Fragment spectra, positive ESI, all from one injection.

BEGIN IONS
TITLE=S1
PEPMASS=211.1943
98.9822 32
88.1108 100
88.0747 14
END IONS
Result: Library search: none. Formula: undetermined. Retention time: 22 s.

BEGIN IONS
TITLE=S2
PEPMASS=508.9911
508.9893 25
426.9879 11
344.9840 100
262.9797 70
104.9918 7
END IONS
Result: Reads as inorganic or metal-containing ion. (p = 0.80). Retention time: 23 s.

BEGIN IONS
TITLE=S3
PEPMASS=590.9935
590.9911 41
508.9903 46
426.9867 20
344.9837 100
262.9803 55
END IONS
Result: Reads as inorganic or metal-containing ion. (p = 0.80). Retention time: 23 s.

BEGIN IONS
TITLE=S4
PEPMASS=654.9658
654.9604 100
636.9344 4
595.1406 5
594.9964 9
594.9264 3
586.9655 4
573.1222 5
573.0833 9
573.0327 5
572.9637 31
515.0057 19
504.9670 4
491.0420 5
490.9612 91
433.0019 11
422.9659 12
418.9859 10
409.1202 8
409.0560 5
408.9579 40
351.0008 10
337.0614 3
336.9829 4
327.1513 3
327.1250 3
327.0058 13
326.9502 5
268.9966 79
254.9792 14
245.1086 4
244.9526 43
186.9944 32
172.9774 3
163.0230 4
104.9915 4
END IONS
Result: Likely salt cluster ion: C14H21O14ClNa9+. (p = 0.64). Retention time: 23 s.

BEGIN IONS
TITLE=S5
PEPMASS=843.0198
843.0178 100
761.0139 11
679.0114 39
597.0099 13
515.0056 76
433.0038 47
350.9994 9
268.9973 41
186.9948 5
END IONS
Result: Likely salt cluster ion: C20H30O20Na11+. (p = 0.83). Retention time: 24 s.

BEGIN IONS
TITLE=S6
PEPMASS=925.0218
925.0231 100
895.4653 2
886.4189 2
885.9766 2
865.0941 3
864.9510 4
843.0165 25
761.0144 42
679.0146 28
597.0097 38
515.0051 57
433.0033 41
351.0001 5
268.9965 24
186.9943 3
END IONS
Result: Likely salt cluster ion: C22H33O22Na12+. (p = 0.77). Retention time: 24 s.

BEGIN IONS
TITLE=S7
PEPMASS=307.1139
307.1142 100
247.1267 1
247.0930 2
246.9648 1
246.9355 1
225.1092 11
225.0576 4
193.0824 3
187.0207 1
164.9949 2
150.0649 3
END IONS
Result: Ion formula probably C14H20NaO6+. (p = 0.79). Retention time: 26 s.
Chance of each structure for C14H20O6 [M+Na]+: Pyrenocine l, CCCC(Cc1oc(=O)cc(OC)c1CO)OC(C)=O (16%); not listed (84%)
Peak assignments: 187.0207 = C5H8NaO6+ loss of C9H12; 193.0824 = C9H14NaO3+ loss of C5H6O3; 225.1092 = C10H18NaO4+ loss of C4H2O2; 247.0930 = C12H16NaO4+ loss of C2H4O2; 307.1142 = precursor

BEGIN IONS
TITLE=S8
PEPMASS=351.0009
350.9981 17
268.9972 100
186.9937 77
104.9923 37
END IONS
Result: Likely salt cluster ion: C8H12O8Na5+. (p = 0.88). Retention time: 26 s.

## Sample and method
Preparation in this study: Serum lipid extraction.
Method: LC-QTOF positive mode
Run type: standard
Material: lipid standards
Dataset: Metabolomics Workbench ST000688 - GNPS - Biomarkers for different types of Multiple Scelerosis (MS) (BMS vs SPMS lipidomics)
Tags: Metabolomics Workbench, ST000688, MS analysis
